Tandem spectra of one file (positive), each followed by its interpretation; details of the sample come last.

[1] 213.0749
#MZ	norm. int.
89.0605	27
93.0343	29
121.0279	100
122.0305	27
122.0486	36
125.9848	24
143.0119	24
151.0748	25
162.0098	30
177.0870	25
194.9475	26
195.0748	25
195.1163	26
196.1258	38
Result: Unassigned. Eluted at 2.1 min.

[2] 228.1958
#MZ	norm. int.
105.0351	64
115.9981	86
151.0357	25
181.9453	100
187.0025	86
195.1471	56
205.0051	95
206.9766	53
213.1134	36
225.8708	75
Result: Tentative composition C13H26NO2+. Some main peaks are unassigned, so the spectrum may be mixed. Eluted at 2.8 min.

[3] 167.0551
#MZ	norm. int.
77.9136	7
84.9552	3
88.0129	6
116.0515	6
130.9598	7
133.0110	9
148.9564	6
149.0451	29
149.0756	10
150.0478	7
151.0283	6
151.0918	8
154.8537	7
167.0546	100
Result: Tentative composition C5H11O6+. This spectrum alone may not be enough to confirm it. Eluted at 3.0 min.

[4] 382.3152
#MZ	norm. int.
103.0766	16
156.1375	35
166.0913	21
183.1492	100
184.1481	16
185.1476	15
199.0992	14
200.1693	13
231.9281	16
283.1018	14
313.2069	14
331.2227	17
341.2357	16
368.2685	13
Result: Tentative composition C20H40N5O2+. Another ion of the same compound would help confirm this. Some main peaks are unassigned, so the spectrum may be mixed. Eluted at 3.4 min.

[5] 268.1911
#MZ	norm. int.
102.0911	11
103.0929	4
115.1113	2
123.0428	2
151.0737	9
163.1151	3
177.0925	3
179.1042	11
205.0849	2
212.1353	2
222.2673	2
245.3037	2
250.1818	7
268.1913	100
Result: Ion C15H26NO3+, likely [M+H]+ of C15H25NO3; structure open. Eluted at 3.8 min.

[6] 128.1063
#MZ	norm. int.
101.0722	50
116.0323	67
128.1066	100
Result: Tentative composition C7H14NO+. This scan alone may not settle the call. Eluted at 3.9 min.

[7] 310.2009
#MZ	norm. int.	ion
95.0508	4
100.0754	9	C5H10NO+
109.0270	10	C6H5O2+
121.0755	4
123.0438	8	C7H7O2+
126.0875	8
128.1065	27	C7H14NO+
151.0741	16	C9H11O2+
179.0315	4
207.1387	6	C13H19O2+
209.0697	4
266.0793	6
269.2797	4
310.2010	100	C17H28NO4+ (precursor)
Result: Ion C17H28NO4+, likely [M+H]+ of C17H27NO4; structure open. Eluted at 4.0 min.

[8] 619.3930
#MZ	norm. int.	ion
109.0296	5	C6H5O2+
179.1087	4
235.0204	4	C6H7N2O8+
257.0770	4	C10H13N2O6+
280.8952	4
292.1916	10	C17H26NO3+
308.9784	4
310.1326	4
310.2013	100	C17H28NO4+
310.2380	8	C18H32NO3+
311.2049	27
312.2008	8	C13H30NO7+
317.7053	5
619.3906	9	C34H55N2O8+ (precursor)
Result: Tentative composition C34H55N2O8+. Another ion of the same compound would help confirm this. Eluted at 4.0 min.

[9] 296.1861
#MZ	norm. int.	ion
100.0761	6	C5H10NO+
102.0861	7
123.0456	7
128.1056	6	C7H14NO+
130.0867	100	C6H12NO2+
130.1116	6
131.0838	5
177.1401	7
239.2389	5
272.9952	5
273.0215	5
285.9859	6
294.2055	31
296.1862	19	C16H26NO4+ (precursor)
Result: Ion C16H26NO4+, likely [M+H]+ of C16H25NO4; structure open. Eluted at 4.7 min.

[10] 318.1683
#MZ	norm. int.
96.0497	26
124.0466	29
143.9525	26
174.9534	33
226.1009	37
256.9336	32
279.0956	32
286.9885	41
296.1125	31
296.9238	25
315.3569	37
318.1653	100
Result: Tentative composition C16H25NNaO4+. Another ion of the same compound would help confirm this. Some main peaks are unassigned, so the spectrum may be mixed. Eluted at 4.7 min.

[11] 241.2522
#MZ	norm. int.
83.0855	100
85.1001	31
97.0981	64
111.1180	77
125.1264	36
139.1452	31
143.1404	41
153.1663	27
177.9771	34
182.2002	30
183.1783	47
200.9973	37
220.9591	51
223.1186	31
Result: Tentative composition C16H33O+. Some main peaks are unassigned, so the spectrum may be mixed. Eluted at 6.2 min.

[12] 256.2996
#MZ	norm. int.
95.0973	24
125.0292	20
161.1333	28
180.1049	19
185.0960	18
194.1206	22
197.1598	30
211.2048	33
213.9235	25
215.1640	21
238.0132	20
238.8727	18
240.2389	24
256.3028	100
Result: Unassigned. Eluted at 6.4 min.

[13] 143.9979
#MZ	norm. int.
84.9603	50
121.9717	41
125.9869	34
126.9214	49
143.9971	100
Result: Reads as inorganic or metal-containing ion. This scan alone may not settle the call. Eluted at 6.5 min.

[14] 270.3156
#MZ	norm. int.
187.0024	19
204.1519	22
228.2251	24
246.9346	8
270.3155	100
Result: Tentative composition C18H40N+. Eluted at 6.6 min.

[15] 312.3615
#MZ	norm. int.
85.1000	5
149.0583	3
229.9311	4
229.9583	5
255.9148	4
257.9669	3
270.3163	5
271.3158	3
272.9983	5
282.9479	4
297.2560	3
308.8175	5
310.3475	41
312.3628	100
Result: Formula candidates: C21H46N+, score 0.09. Eluted at 6.8 min.

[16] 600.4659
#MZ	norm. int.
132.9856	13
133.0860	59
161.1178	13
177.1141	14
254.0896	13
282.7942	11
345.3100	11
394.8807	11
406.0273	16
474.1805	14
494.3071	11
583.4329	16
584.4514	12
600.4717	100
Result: Tentative composition C30H66NO10+. Eluted at 6.9 min.

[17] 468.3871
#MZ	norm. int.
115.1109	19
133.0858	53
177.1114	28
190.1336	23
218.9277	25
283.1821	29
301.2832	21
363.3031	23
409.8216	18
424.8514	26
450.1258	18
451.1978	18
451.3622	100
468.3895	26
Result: Tentative composition C24H54NO7+. This scan alone may not settle the call. Some main peaks are unassigned, so the spectrum may be mixed. Eluted at 6.9 min.

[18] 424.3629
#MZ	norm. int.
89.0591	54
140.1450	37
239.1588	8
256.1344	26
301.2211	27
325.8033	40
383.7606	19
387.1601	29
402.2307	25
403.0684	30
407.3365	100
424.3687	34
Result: Composition C22H50NO6+; not identified further. This scan alone may not settle the call. Eluted at 6.9 min.

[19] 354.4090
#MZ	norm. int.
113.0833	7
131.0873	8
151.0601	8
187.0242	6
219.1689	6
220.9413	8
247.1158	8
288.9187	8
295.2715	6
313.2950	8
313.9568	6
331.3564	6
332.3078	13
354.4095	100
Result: Tentative composition C24H52N+. Eluted at 7.5 min.

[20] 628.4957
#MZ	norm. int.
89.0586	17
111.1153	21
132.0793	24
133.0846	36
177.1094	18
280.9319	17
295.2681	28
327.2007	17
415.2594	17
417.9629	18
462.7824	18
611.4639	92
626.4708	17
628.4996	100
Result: No annotation. Eluted at 7.5 min.

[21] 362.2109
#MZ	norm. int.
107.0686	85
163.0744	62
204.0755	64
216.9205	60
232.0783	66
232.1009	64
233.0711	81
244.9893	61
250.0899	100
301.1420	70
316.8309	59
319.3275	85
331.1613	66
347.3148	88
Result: Tentative composition C24H28NO2+. Some main peaks are unassigned, so the spectrum may be mixed. Eluted at 7.6 min.

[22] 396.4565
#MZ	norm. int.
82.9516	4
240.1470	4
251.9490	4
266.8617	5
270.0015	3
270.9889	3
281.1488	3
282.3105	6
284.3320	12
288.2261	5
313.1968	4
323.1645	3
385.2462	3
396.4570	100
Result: Tentative composition C27H58N+. Eluted at 7.8 min.

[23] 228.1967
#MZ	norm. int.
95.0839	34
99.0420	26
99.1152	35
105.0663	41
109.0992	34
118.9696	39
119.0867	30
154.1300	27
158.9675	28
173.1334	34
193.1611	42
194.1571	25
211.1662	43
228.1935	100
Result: Tentative composition C13H26NO2+. Some main peaks are unassigned, so the spectrum may be mixed. Eluted at 7.8 min.

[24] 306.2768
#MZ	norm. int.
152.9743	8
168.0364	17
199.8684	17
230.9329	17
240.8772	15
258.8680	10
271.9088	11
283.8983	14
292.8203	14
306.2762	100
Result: Tentative composition C18H37NNaO+. Another ion of the same compound would help confirm this. Eluted at 8.0 min.

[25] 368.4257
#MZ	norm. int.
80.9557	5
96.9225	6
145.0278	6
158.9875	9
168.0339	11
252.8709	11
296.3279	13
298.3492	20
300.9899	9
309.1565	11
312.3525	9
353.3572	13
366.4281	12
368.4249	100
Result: Tentative composition C25H54N+. Eluted at 8.1 min.

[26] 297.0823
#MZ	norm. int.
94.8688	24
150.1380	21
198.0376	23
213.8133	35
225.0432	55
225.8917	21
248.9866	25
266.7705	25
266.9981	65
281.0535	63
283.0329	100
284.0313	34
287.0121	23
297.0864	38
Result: No confident match or formula. Eluted at 8.1 min.

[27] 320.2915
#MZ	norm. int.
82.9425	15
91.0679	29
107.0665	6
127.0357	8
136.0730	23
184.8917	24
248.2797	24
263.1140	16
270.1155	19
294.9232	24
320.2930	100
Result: Tentative composition C19H39NNaO+. Another ion of the same compound would help confirm this. Some main peaks are unassigned, so the spectrum may be mixed. Eluted at 8.2 min.

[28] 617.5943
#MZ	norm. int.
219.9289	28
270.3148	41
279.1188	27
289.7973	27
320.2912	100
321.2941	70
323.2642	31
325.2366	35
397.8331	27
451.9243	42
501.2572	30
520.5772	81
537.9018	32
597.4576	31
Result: Tentative composition C38H78N2NaO2+. Another ion of the same compound would help confirm this. Some main peaks are unassigned, so the spectrum may be mixed. Eluted at 8.2 min.

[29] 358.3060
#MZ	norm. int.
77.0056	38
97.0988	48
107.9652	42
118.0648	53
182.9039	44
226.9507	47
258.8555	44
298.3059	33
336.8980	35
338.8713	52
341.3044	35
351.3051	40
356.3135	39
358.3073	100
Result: Tentative composition C22H41NNaO+. Another ion of the same compound would help confirm this. Some main peaks are unassigned, so the spectrum may be mixed. Eluted at 8.3 min.

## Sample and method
Species named by the depositors: Homo sapiens
Instrument: maXis
Method: UPLC-Q-TOF maXis positive mode
Material: personal beauty product
Dataset: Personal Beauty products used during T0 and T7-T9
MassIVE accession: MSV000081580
